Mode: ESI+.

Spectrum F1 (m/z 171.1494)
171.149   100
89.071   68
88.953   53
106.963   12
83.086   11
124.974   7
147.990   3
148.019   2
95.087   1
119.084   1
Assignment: C9H19N2O+; most likely C9H18N2O as [M+H]+. No structure assigned. Estimated probability 0.81. tR 13.1 min.
Assigned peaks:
  83.086: C6H11+ (loss of C3H8N2O)
  89.071: C3H9N2O+ (loss of C6H10)
  171.149: C9H19N2O+ (precursor)

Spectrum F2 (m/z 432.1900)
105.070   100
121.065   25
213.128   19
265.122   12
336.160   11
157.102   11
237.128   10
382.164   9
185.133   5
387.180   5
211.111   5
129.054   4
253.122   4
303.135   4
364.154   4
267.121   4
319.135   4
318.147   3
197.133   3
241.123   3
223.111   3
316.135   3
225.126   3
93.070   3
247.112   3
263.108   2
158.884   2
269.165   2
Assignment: Fragments with one fitting formula: 157.102 C12H13+, 105.070 C8H9+. Formula: undetermined. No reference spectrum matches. tR 13.1 min.

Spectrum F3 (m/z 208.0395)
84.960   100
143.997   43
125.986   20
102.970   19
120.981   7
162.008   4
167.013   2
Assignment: Likely calcium adduct ion: CaC7H10N3O2+. Estimated probability 0.80. tR 13.1 min.

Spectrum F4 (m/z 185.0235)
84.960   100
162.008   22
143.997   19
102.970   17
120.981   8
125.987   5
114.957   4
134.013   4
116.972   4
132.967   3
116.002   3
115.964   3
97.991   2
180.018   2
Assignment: Likely calcium adduct ion: CaC5H9N2O3+. Estimated probability 0.93. tR 13.2 min.

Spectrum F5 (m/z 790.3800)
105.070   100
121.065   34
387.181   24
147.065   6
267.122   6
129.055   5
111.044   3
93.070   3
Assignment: Tentative composition C44H56NO12+. This ion alone may not settle the call. Estimated probability 0.61. tR 13.3 min.
Assigned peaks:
  105.070: C8H9+
  121.065: C8H9O+
  129.055: C6H9O3+
  147.065: C6H11O4+
  267.122: C14H19O5+
  387.181: C22H27O6+

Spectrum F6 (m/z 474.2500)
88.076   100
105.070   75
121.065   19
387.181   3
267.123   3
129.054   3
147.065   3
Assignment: Fragments with one fitting formula: 105.070 C8H9+, 88.076 C4H10NO+. Candidate ion formulas, none certain: C26H36NO7+ (score 0.48, explains 100%). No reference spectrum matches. tR 13.3 min.

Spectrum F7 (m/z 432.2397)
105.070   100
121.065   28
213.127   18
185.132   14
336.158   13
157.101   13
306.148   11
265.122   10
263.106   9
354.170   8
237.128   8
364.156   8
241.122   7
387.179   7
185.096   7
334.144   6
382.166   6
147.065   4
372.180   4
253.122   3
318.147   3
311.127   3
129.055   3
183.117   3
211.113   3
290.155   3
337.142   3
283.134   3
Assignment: Tentative composition C25H30N5O2+. Estimated probability 0.69. tR 13.4 min.
Assigned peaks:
  105.070: C8H9+
  121.065: C8H9O+
  157.101: C12H13+
  185.096: C13H13O+
  185.132: C14H17+
  213.127: C15H17O+
  237.128: C17H17O+
  241.122: C16H17O2+
  265.122: C18H17O2+
  306.148: C20H20NO2+
  336.158: C19H20N4O2+•
  354.170: C22H20N5+ (loss of C3H10O2)

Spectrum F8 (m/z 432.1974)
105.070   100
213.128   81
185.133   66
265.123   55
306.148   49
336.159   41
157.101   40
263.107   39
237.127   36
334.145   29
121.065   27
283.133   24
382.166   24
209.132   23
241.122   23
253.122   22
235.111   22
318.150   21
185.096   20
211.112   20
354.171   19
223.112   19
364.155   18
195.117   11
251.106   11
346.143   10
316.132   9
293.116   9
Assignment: Likely calcium adduct ion: CaC17H34N3O7+. Estimated probability 0.72. tR 13.4 min.

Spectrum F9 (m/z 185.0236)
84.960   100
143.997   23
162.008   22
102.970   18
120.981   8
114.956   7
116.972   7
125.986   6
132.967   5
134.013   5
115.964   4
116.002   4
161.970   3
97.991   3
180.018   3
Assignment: Likely calcium adduct ion: CaC5H9N2O3+. Estimated probability 0.93. tR 13.5 min.

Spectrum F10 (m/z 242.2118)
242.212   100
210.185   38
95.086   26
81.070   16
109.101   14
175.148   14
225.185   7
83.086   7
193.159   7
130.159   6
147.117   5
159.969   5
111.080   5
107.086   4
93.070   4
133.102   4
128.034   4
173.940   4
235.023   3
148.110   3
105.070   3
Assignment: Tentatively methyl (Z)-13-aminotridec-8-enoate, COC(=O)CCCCCCC=CCCCCN or a related isomer (C14H27NO2, [M+H]+). Estimated probability 0.59. tR 14.0 min.
Assigned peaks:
  81.070: C6H9+
  83.086: C6H11+
  93.070: C7H9+
  95.086: C7H11+
  105.070: C8H9+
  107.086: C8H11+
  109.101: C8H13+
  111.080: C7H11O+
  130.159: C8H20N+
  133.102: C10H13+
  147.117: C11H15+ (loss of C3H13NO2)
  175.148: C13H19+ (loss of CH9NO2)
  193.159: C13H21O+ (loss of CH7NO)
  210.185: C13H24NO+ (loss of CH4O)
  225.185: C14H25O2+ (loss of NH3)
  242.212: C14H28NO2+ (precursor)
Chance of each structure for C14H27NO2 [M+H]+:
  methyl (Z)-13-aminotridec-8-enoate, COC(=O)CCCCCCC=CCCCCN 59%
  methyl (1R,2S)-2-aminocyclododecane-1-carboxylate, COC(=O)C1CCCCCCCCCCC1N 5%
  something else 36%

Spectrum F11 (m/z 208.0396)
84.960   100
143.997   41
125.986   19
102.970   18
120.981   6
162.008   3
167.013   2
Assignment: Likely calcium adduct ion: CaC7H10N3O2+. Estimated probability 0.80. tR 14.3 min.

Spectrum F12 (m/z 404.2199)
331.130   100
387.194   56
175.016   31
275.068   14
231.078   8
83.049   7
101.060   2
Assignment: Likely metal adduct ion. Estimated probability 0.57. tR 14.4 min.

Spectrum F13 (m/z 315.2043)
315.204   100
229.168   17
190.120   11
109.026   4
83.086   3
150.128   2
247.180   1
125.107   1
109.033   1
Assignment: C17H28N2NaO2+; most likely C17H28N2O2 as [M+Na]+. No structure assigned. Estimated probability 0.71. tR 14.4 min.
Assigned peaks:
  83.086: C6H11+
  109.026: C4H6NaO2+
  150.128: C10H16N+
  190.120: C10H17NNaO+
  229.168: C13H22N2Na+ (loss of C4H6O2)
  315.204: C17H28N2NaO2+ (precursor)
Chance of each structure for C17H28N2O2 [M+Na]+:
  N-cyclohexyl-N-(cyclohexylcarbamoyl)-2-methylprop-2-enamide, C=C(C)C(=O)N(C(=O)NC1CCCCC1)C1CCCCC1 14%
  (N,N'-dicyclohexylcarbamimidoyl) 2-methylprop-2-enoate, C=C(C)C(=O)OC(=NC1CCCCC1)NC1CCCCC1 9%
  something else 77%

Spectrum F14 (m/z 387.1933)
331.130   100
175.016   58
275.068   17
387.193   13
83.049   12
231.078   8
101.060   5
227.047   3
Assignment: Tentative composition C21H27N2O5+. Estimated probability 0.75. tR 14.4 min.
Assigned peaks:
  83.049: C5H7O+
  101.060: C5H9O2+
  275.068: C13H11N2O5+
  331.130: C17H19N2O5+ (loss of C4H8)
  387.193: C21H27N2O5+ (precursor)

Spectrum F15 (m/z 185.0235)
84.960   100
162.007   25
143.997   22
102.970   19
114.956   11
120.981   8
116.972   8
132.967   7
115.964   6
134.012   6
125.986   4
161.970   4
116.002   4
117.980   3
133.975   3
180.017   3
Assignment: Likely calcium adduct ion: CaC5H9N2O3+. Estimated probability 0.93. tR 14.5 min.

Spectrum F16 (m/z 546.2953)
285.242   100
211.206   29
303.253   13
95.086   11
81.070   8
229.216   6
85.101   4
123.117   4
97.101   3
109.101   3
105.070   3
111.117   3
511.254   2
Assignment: Tentatively the lipid SQMG 14:0 (C23H44O11S, [M+NH4]+). Estimated probability 0.66. tR 14.9 min.
Assigned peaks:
  81.070: C6H9+
  95.086: C7H11+
  211.206: C14H27O+
  229.216: C14H29O2+
  285.242: C17H33O3+
  303.253: C17H35O4+

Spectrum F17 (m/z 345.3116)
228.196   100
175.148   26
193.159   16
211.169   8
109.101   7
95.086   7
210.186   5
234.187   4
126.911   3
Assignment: Candidate ion formulas, none certain: C19H41N2O3+ (score 0.50, explains 62%). Top candidate: [M+H]+ of C19H40N2O3. Assuming C19H41N2O3+: fragments: 228.196 C13H26NO2+, 175.148 C13H19+, 109.101 C8H13+, 95.086 C7H11+. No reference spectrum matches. tR 15.2 min.

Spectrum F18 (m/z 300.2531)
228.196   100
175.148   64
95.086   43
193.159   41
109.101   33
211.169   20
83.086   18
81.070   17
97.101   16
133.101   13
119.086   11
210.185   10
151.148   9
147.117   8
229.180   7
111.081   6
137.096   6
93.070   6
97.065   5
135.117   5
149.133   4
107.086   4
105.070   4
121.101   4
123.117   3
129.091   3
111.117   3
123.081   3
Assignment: Fragments with one fitting formula: 151.148 C11H19+, 109.101 C8H13+, 97.101 C7H13+, 95.086 C7H11+, 93.070 C7H9+, 83.086 C6H11+, 81.070 C6H9+. Candidate ion formulas, none certain: C17H34NO3+ (score 0.41, explains 83%). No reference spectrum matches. tR 15.3 min.

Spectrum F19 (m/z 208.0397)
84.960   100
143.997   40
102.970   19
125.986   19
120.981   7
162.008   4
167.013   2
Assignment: Likely calcium adduct ion: CaC7H10N3O2+. Estimated probability 0.80. tR 15.5 min.

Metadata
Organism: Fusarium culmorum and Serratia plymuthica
Mass spectrometer: Q-Exactive
Preparation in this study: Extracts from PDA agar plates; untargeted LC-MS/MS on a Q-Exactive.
Run details: medium: PDA agar; treatment: co-culture interaction zone
Study: Fusarium - Serratia Interaction
Repository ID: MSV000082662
